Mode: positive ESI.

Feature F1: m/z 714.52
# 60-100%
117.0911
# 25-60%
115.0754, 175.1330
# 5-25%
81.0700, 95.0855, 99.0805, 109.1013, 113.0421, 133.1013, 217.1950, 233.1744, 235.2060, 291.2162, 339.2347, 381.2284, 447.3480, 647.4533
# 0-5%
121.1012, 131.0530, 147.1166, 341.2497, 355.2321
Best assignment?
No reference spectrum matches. No formula scored well. Small ions: 133.1013 C10H13+, 117.0911 C6H13O2+, 115.0754 C6H11O2+, 109.1013 C8H13+, 99.0805 C6H11O+, 95.0855 C7H11+, 81.0700 C6H9+. Retention time: 11.2 min.

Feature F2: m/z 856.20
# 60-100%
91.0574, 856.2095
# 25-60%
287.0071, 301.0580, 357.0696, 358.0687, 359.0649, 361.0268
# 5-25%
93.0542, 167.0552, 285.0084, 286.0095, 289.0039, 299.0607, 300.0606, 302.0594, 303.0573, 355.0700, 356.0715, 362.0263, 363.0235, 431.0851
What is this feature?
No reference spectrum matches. No formula scored well. Small ions: 93.0542 C3H9O3+. Retention time: 11.2 min.

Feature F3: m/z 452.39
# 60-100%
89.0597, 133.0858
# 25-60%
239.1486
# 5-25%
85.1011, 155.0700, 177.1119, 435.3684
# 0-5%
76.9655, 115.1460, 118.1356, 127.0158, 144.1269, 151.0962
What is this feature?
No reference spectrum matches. No formula scored well. Small ions: 89.0597 C4H9O2+, 85.1011 C6H13+. Commonly read as 89.0597 (polyethylene glycol unit), though other structures fit. Retention time: 11.3 min.

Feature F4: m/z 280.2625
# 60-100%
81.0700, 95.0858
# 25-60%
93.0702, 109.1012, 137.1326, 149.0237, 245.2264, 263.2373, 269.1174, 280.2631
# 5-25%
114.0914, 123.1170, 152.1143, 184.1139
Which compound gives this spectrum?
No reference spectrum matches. No formula scored well. Small ions: 137.1326 C10H17+, 123.1170 C9H15+, 114.0914 C6H12NO+, 109.1012 C8H13+, 95.0858 C7H11+, 93.0702 C7H9+, 81.0700 C6H9+. Retention time: 11.3 min.

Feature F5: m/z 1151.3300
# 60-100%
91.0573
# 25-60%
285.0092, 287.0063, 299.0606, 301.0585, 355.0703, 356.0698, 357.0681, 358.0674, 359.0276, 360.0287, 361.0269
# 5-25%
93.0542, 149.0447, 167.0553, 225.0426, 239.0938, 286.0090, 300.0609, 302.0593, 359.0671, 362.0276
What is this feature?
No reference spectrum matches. No formula scored well. Small ions: 93.0542 C3H9O3+. Retention time: 11.7 min.

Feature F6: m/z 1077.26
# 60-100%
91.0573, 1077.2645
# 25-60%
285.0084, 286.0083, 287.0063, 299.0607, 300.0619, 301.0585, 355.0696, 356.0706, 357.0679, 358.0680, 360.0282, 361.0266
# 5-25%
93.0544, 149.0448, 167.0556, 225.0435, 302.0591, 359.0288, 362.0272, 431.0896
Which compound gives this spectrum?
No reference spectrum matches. No formula scored well. Small ions: 93.0544 C3H9O3+. Retention time: 12.2 min.

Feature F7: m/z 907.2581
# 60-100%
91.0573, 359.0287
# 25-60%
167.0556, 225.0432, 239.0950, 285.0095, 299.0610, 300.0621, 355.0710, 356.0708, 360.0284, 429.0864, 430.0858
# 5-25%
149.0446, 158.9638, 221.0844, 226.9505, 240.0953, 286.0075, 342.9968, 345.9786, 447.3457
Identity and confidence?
Likely siloxane background ion. Confidence 0.95. Retention time: 12.2 min.

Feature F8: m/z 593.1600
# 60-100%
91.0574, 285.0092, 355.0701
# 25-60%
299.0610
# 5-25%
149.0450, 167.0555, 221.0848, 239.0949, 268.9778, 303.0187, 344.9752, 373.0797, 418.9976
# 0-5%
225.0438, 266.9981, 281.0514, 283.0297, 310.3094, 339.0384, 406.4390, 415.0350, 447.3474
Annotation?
Likely siloxane background ion. Confidence 0.95. Retention time: 12.2 min.

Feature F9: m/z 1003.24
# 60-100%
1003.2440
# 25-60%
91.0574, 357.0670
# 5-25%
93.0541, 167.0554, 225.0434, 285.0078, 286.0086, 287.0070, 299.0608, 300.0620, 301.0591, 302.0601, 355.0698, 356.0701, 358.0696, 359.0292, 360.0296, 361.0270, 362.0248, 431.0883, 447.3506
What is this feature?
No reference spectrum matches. No formula scored well. Small ions: 93.0541 C3H9O3+. Retention time: 12.9 min.

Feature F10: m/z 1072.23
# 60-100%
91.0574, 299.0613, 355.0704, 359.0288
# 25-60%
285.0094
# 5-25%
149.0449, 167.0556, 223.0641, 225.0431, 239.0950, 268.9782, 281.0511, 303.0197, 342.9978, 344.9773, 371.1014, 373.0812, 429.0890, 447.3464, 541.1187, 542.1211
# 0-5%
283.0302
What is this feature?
Likely siloxane background ion. Confidence 0.95. Retention time: 13.0 min.

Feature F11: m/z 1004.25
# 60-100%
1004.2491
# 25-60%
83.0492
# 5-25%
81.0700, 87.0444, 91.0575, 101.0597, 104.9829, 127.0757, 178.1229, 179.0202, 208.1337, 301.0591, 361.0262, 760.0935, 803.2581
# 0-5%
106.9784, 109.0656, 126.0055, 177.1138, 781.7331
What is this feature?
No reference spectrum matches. No formula scored well. Small ions: 127.0757 C7H11O2+, 109.0656 C7H9O+, 101.0597 C5H9O2+, 87.0444 C4H7O2+, 83.0492 C5H7O+, 81.0700 C6H9+. Retention time: 13.1 min.

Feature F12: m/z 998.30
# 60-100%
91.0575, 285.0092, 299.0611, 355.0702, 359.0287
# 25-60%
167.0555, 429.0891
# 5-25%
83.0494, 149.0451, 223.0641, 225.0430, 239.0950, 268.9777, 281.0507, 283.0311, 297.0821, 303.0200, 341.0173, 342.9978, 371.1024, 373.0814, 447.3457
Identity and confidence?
Likely siloxane background ion. Confidence 0.95. Retention time: 13.1 min.

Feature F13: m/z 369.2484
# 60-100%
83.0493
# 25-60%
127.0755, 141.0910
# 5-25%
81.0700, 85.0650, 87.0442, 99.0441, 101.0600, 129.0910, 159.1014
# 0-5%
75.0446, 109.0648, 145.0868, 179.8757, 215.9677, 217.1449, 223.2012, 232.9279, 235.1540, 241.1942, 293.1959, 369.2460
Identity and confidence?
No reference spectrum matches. No formula scored well. Small ions: 141.0910 C8H13O2+, 129.0910 C7H13O2+, 127.0755 C7H11O2+, 101.0600 C5H9O2+, 99.0441 C5H7O2+, 87.0442 C4H7O2+, 85.0650 C5H9O+, 83.0493 C5H7O+, 81.0700 C6H9+. Retention time: 13.4 min.

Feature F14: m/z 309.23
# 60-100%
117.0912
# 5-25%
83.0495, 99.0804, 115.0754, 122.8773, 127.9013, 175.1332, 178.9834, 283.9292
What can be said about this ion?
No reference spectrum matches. No formula scored well. Small ions: 117.0912 C6H13O2+, 83.0495 C5H7O+. Retention time: 13.6 min.

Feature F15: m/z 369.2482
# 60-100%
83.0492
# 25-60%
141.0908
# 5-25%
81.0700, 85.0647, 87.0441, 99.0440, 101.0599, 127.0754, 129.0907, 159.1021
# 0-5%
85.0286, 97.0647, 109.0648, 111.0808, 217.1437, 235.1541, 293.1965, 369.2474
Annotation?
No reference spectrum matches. No formula scored well. Small ions: 159.1021 C8H15O3+, 127.0754 C7H11O2+, 101.0599 C5H9O2+, 99.0440 C5H7O2+, 87.0441 C4H7O2+, 83.0492 C5H7O+, 81.0700 C6H9+. Retention time: 15.0 min.

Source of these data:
Source given for the study: environmental samples
Mass spectrometer: Q Exactive
Preparation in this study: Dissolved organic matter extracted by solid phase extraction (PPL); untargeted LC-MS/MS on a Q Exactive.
Material: coral reef dissolved organic matter (PPL extract)
Extract: solid phase extraction PPL
Setting: coral reef incubation experiment
Project: Coral reef DOM - REACTOME Hawaii 2017
